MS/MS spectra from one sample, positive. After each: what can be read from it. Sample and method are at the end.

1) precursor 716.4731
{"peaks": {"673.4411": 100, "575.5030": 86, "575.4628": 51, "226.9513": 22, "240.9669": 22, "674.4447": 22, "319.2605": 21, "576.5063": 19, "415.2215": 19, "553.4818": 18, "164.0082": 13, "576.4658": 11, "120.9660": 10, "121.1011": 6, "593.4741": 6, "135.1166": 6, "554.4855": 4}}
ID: By mass alone: 135.1166 C10H15+, 121.1011 C9H13+. No formula scored well. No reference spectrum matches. Eluted at 645 s.

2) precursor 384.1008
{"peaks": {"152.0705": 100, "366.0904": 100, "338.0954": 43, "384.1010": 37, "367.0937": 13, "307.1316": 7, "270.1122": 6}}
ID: C19H18N3O4S+; most likely C19H17N3O4S as [M+H]+. No structure assigned. Estimated probability 0.72. Eluted at 186 s.
Assigned peaks: m/z 152.0705 C8H10NO2+; m/z 270.1122 C16H16NO3+; m/z 338.0954 C18H16N3O2S+; m/z 366.0904 C19H16N3O3S+; m/z 384.1010 C19H18N3O4S+ precursor

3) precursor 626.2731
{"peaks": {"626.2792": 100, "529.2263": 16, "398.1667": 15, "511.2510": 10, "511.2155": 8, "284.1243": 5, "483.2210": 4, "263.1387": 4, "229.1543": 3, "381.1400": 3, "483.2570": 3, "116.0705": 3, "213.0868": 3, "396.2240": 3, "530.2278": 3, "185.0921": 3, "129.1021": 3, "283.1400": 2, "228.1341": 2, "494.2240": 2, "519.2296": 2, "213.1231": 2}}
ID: By mass alone: 116.0705 C5H10NO2+. No formula scored well. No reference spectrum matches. Eluted at 137 s.

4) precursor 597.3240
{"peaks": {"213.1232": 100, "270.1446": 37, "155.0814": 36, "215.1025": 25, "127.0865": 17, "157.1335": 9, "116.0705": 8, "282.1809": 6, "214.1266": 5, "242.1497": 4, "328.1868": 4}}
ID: By mass alone: 116.0705 C5H10NO2+. No formula scored well. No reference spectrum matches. Eluted at 165 s.

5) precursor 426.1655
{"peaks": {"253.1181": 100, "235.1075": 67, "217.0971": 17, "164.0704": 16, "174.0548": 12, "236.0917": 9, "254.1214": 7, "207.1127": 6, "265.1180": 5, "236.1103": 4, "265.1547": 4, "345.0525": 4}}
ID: Candidate ion formulas, none certain: C22H24N3O6+ 0.55. If right, neutral C22H23N3O6, [M+H]+. Assuming C22H24N3O6+: main product ions: 265.1180 C13H17N2O4+, 253.1181 C12H17N2O4+, 236.0917 C12H14NO4+, 235.1075 C12H15N2O3+, 217.0971 C12H13N2O2+, 207.1127 C11H15N2O2+, 174.0548 C10H8NO2+, 164.0704 C9H10NO2+. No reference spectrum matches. Eluted at 171 s.

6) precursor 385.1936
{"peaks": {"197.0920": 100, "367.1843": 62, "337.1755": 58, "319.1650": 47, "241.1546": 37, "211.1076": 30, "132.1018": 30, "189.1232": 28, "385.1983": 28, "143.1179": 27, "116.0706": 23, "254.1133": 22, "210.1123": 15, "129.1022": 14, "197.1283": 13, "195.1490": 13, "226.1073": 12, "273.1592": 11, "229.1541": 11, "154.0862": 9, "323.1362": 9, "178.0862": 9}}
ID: Precursor loses H2O to 367.1843. By mass alone: 116.0706 C5H10NO2+. No formula scored well. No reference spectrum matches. Eluted at 157 s.

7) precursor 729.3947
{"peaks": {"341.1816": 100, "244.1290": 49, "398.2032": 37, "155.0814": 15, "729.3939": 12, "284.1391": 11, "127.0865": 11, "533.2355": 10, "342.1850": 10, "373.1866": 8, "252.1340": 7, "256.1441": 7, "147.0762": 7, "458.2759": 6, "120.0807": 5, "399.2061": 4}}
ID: By mass alone: 147.0762 C5H11N2O3+, 120.0807 C8H10N+. No formula scored well. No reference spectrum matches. Eluted at 193 s.

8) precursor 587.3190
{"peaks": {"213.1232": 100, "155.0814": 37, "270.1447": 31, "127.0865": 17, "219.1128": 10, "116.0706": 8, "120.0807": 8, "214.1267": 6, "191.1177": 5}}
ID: Best ion formula, uncertain: C29H43N6O7+. A better scan would help confirm this. Estimated probability 0.69. Eluted at 186 s.
Assigned peaks: m/z 116.0706 C5H10NO2+; m/z 120.0807 C8H10N+; m/z 127.0865 C6H11N2O+; m/z 155.0814 C7H11N2O2+; m/z 191.1177 C11H15N2O+; m/z 213.1232 C10H17N2O3+; m/z 219.1128 C12H15N2O2+; m/z 270.1447 C12H20N3O4+
Possible structures for C29H42N6O7 [M+H]+ (probability): CC(C)CC(NC(=O)C1CCCN1C(=O)C(Cc1ccccc1)NC(=O)C1CCCN1C(=O)CN)C(=O)NCC(=O)O (in silico) 0.08; CCC(C)C(NC(=O)C1CCCN1C(=O)C(Cc1ccccc1)NC(=O)C1CCCN1C(=O)CN)C(=O)NCC(=O)O (in silico) 0.04; not listed 0.88

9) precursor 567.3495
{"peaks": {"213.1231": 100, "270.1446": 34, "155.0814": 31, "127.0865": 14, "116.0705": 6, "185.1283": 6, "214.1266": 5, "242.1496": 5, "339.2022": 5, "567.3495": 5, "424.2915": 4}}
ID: By mass alone: 116.0705 C5H10NO2+. No formula scored well. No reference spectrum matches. Eluted at 191 s.

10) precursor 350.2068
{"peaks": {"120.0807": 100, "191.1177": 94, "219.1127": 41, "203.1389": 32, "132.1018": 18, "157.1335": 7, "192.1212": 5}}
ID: Tentatively Ala-Phe-Ile, CCC(C)C(NC(=O)C(Cc1ccccc1)NC(=O)C(C)N)C(=O)O or a related isomer (C18H27N3O4, [M+H]+). Estimated probability 0.51. Eluted at 202 s.
Assigned peaks: m/z 120.0807 C8H10N+; m/z 132.1018 C6H14NO2+; m/z 157.1335 C8H17N2O+; m/z 191.1177 C11H15N2O+; m/z 203.1389 C9H19N2O3+; m/z 219.1127 C12H15N2O2+
Possible structures for C18H27N3O4 [M+H]+ (probability): Ala-Phe-Leu, CC(C)CC(NC(=O)C(Cc1ccccc1)NC(=O)C(C)N)C(=O)O 0.16; Ala-Phe-Ile, CCC(C)C(NC(=O)C(Cc1ccccc1)NC(=O)C(C)N)C(=O)O 0.12; not listed 0.72

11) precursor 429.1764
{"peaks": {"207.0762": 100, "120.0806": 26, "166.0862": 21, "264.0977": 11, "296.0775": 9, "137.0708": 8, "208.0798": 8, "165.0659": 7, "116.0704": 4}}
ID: By mass alone: 120.0806 C8H10N+. Often a marker: 120.0806 (phenylalanine immonium); isomers are possible. Candidate ion formulas, none certain: C21H25N4O6+ 0.42. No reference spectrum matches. Eluted at 169 s.

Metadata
Organism: Streptomyces sp.
Acquired on: Q Exactive
This injection: material: culture extract; medium: ISP-2 agar; method: C18 reversed phase, positive mode DDA, Q Exactive; time: 14 days; extract: methanol
Data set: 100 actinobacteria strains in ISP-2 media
